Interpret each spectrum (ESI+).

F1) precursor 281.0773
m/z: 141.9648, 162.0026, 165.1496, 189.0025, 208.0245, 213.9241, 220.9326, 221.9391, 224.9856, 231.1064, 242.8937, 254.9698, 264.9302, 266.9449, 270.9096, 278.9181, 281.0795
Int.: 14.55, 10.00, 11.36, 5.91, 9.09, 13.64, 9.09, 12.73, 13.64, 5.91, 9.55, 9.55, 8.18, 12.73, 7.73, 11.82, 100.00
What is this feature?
The ion is C15H14NaO4+. Another ion of the same compound would help confirm this. RT 1.1 min.

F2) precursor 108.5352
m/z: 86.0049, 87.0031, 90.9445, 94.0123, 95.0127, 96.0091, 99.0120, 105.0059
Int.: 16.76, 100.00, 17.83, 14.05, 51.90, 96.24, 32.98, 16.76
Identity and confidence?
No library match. No formula scored well. RT 2.0 min.

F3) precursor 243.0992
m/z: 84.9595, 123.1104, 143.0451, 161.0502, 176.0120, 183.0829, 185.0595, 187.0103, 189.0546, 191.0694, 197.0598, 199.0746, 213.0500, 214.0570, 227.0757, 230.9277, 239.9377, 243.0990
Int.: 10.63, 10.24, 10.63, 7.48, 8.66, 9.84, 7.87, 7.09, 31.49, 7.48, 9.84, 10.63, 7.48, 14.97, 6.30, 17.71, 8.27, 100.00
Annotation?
The ion is C15H15O3+. This scan alone may not settle the call. RT 4.8 min.

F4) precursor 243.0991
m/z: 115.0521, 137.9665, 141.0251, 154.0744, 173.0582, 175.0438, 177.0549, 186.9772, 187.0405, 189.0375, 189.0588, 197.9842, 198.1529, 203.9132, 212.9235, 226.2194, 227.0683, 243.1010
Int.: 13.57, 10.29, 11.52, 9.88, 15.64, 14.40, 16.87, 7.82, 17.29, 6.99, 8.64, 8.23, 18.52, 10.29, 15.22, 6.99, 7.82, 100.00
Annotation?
The ion is C15H15O3+. This scan alone may not settle the call. RT 8.7 min.

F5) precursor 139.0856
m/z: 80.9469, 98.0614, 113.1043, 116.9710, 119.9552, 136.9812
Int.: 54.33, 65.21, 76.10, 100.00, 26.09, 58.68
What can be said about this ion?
Ion formula probably C7H11N2O+. This scan alone may not settle the call. RT 12.7 min.

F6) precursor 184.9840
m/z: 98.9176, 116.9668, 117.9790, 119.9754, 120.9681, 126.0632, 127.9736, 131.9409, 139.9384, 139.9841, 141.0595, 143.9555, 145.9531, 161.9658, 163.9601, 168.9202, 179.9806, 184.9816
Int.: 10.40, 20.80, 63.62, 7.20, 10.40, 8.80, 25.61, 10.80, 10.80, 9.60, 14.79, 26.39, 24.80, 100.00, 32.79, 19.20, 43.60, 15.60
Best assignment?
Likely inorganic or metal-containing ion. (p = 0.80). RT 13.3 min.

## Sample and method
Sample origin: Citrus sinensis
MS platform: maXis 4G
Preparation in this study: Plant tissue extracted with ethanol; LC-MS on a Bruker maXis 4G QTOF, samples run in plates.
Sample metadata: hlb disease rating: 5; genotype: rootstock: Swingle; strain: Valencia; material: Leaf
Dataset: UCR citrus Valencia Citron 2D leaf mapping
